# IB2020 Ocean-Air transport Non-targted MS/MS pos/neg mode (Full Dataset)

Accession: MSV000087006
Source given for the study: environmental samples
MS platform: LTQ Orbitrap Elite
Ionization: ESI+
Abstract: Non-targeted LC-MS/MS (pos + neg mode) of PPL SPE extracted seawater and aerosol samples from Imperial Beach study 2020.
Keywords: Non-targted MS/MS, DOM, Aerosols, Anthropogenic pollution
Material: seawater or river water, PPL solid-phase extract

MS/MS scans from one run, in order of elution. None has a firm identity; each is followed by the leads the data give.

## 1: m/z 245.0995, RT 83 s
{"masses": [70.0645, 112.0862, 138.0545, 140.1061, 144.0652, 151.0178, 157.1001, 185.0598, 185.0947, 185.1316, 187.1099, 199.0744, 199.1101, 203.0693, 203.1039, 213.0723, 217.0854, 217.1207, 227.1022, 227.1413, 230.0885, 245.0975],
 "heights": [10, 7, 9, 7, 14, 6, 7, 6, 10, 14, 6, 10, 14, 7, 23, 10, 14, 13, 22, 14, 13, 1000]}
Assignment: Losses from the precursor: CH4O to 213.0723. Fragments with one fitting formula: 157.1001 C12H13+, 140.1061 C8H14NO+, 138.0545 C7H8NO2+, 112.0862 C5H10N3+, 70.0645 C4H8N+. Possible markers: 70.0645 (proline immonium).

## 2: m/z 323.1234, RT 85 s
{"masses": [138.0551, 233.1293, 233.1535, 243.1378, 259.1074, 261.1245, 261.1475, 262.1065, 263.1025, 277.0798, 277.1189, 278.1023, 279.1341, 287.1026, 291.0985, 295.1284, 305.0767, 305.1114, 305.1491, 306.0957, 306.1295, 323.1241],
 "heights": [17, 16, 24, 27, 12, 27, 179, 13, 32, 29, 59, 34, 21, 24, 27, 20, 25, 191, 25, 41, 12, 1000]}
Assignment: Losses from the precursor: NH3 to 306.0957, H2O to 305.1114, CO to 295.1284, C2H6O to 277.0798.

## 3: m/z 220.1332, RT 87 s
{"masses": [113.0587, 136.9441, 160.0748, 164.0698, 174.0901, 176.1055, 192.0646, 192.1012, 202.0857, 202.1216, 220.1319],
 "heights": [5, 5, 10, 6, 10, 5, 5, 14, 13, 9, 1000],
 "annotation": ["C6H9O2+", "", "C10H10NO+", "C9H10NO2+", "C11H12NO+", "C11H14NO+", "", "C11H14NO2+", "", "C13H16NO+", "C13H18NO2+ (precursor)"]}
Assignment: C13H18NO2+; most likely C13H17NO2 as [M+H]+. No structure assigned.

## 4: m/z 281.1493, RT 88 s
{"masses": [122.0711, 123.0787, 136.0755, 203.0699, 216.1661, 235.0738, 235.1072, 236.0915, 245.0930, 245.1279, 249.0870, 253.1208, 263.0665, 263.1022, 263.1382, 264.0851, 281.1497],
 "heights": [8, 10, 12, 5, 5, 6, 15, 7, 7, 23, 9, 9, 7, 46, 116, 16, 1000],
 "annotation": ["", "", "C8H10NO+", "C12H11O3+", "", "", "C12H15N2O3+", "C12H14NO4+", "", "C14H17N2O2+", "", "", "", "", "C14H19N2O3+", "", "C14H21N2O4+ (precursor)"]}
Assignment: The ion is C14H21N2O4+. A better scan would help confirm this.

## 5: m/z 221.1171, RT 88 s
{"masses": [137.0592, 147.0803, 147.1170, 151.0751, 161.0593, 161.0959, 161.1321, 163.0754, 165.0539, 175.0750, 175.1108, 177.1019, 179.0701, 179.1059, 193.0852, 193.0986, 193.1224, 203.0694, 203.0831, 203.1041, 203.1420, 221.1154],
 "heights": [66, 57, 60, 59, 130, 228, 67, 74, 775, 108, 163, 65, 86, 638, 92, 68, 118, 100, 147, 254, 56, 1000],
 "annotation": ["C8H9O2+", "C10H11O+", "C11H15+", "C9H11O2+", "C10H9O2+", "C11H13O+", "", "C10H11O2+", "C9H9O3+", "C11H11O2+", "C12H15O+", "", "C10H11O3+", "C11H15O2+", "C11H13O3+", "", "", "", "", "", "", "C13H17O3+ (precursor)"]}
Assignment: C13H17O3+; most likely C13H16O3 as [M+H]+. No structure assigned.

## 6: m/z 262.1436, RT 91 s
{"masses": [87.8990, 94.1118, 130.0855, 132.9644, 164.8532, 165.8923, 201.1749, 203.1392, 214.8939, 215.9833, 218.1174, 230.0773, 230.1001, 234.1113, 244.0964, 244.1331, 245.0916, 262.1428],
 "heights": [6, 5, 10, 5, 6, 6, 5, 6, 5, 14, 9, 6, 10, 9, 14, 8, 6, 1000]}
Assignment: Tentative composition C15H20NO3+.

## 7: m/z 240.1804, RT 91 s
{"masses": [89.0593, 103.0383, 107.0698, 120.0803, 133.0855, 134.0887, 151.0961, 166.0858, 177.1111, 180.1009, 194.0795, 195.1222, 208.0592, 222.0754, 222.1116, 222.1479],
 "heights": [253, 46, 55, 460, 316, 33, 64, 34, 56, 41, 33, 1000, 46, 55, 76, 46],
 "annotation": ["C4H9O2+", "C4H7O3+", "C4H11O3+", "", "", "", "C6H15O4+", "", "C8H17O4+", "", "", "C8H19O5+", "", "", "", ""]}
Assignment: Tentative composition C10H26NO5+.

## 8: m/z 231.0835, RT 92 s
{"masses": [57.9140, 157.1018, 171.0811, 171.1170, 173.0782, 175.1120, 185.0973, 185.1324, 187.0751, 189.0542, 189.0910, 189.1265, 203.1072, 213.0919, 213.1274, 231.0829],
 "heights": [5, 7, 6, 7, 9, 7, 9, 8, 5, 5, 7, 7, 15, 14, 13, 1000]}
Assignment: The ion is C8H16NaO6+. Another ion of the same compound would help confirm this.

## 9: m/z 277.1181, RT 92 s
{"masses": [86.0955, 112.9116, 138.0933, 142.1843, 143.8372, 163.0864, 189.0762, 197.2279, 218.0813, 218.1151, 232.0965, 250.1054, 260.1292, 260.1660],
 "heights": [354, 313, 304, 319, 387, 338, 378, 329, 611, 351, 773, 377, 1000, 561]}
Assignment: The ion is C14H17N2O4+. A better scan would help confirm this. Much of the strong signal is not assigned to this ion.

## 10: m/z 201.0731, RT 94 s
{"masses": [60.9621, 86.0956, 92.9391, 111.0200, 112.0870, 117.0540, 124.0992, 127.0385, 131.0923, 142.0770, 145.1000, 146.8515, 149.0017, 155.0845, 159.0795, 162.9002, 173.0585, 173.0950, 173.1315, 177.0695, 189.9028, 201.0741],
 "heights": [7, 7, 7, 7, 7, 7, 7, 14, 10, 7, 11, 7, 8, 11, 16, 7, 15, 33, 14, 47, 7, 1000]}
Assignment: Fragments with one fitting formula: 155.0845 C12H11+, 127.0385 C6H7O3+, 117.0540 C5H9O3+.

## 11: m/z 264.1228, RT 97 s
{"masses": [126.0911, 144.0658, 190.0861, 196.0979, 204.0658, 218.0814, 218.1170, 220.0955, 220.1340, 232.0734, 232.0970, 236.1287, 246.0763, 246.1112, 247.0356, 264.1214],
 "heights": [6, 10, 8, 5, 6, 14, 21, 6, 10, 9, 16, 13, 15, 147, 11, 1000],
 "annotation": ["", "C6H10NO3+", "C11H12NO2+", "", "", "", "C13H16NO2+", "", "", "", "", "", "", "C14H16NO3+", "", "C14H18NO4+ (precursor)"]}
Assignment: The ion is C14H18NO4+. A better scan would help confirm this.

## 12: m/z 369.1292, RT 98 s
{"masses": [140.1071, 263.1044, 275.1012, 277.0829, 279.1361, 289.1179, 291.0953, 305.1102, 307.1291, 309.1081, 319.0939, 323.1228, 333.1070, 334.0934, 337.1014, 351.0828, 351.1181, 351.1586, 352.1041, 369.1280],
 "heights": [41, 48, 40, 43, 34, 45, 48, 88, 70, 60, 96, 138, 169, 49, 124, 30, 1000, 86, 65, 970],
 "annotation": ["C8H14NO+", "", "", "", "", "C15H17N2O4+", "C14H15N2O5+", "", "", "", "", "C15H19N2O6+", "C16H17N2O6+", "", "C15H17N2O7+", "", "C16H19N2O7+", "", "", "C16H21N2O8+ (precursor)"]}
Assignment: C16H21N2O8+; most likely C16H20N2O8 as [M+H]+. No structure assigned.

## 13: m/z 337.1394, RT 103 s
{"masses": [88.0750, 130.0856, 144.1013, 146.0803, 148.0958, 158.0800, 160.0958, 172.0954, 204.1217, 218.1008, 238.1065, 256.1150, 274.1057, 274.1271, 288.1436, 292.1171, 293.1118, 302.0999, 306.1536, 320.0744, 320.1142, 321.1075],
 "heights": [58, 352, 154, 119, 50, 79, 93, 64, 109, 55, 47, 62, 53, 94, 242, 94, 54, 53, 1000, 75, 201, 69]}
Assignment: Tentative composition C16H21N2O6+. A better scan would help confirm this. Much of the strong signal is not assigned to this ion.

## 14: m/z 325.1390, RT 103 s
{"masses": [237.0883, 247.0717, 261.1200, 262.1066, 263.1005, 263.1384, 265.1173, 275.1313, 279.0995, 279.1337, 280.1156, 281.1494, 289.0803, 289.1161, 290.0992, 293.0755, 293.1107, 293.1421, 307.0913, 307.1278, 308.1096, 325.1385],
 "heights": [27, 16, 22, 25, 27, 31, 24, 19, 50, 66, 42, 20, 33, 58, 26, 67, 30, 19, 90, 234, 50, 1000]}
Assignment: C15H21N2O6+; most likely C15H20N2O6 as [M+H]+. No structure assigned.

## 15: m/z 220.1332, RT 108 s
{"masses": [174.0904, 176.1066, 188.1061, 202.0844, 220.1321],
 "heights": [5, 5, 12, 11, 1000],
 "annotation": ["C11H12NO+", "C11H14NO+", "C12H14NO+", "", "C13H18NO2+ (precursor)"]}
Assignment: C13H18NO2+; most likely C13H17NO2 as [M+H]+. No structure assigned.
Candidates for C13H18NO2 [M]+, with the chance of each: 15% COC[N+](C)(C)c1ccc(C=CC=O)cc1; 85% not listed

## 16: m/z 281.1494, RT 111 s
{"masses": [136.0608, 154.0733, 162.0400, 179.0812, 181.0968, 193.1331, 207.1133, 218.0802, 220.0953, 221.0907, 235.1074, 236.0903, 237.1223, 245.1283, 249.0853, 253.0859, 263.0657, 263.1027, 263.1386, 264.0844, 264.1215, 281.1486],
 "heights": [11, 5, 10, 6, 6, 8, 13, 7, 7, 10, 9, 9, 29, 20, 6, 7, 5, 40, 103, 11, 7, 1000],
 "annotation": ["C4H10NO4+", "", "", "C9H11N2O2+", "C9H13N2O2+", "C11H17N2O+", "", "C12H12NO3+", "C12H14NO3+", "C11H13N2O3+", "C12H15N2O3+", "C12H14NO4+", "C12H17N2O3+", "", "", "", "", "", "C14H19N2O3+", "", "C14H18NO4+", "C14H21N2O4+ (precursor)"]}
Assignment: Tentative composition C14H21N2O4+. Another ion of the same compound would help confirm this.

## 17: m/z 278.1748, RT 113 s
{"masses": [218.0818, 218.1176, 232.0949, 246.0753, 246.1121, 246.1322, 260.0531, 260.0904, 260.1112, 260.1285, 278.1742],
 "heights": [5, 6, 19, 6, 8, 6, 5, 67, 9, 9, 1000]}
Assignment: Tentative composition C16H24NO3+. This spectrum alone may not be enough to confirm it.

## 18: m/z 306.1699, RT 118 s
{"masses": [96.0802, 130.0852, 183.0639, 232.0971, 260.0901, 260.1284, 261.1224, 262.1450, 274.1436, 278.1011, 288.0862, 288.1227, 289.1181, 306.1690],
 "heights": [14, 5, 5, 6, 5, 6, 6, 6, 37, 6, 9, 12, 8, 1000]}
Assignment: Tentative composition C17H24NO4+. A better scan would help confirm this.

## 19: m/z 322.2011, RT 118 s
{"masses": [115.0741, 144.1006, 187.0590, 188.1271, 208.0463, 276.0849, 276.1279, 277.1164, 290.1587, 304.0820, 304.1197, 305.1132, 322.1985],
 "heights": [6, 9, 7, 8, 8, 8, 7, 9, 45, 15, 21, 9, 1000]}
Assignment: Tentative composition C18H28NO4+. A better scan would help confirm this.

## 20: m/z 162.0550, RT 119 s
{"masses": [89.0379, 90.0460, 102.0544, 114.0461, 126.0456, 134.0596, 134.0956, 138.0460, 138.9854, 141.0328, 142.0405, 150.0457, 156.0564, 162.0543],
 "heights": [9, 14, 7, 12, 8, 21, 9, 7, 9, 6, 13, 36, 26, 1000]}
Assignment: The ion is C9H8NO2+.

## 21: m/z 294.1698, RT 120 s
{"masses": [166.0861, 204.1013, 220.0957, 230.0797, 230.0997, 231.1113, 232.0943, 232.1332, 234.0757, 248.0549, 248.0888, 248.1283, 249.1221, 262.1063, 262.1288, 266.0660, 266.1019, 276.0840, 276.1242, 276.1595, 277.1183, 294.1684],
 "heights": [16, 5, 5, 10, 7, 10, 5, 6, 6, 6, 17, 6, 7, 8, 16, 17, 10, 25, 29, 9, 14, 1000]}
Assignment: Tentative composition C16H24NO4+. A better scan would help confirm this.

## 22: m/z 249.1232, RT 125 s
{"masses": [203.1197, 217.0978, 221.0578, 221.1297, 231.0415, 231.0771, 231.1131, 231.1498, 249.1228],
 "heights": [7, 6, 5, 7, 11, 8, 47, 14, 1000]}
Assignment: The ion is C13H17N2O3+. A better scan would help confirm this.
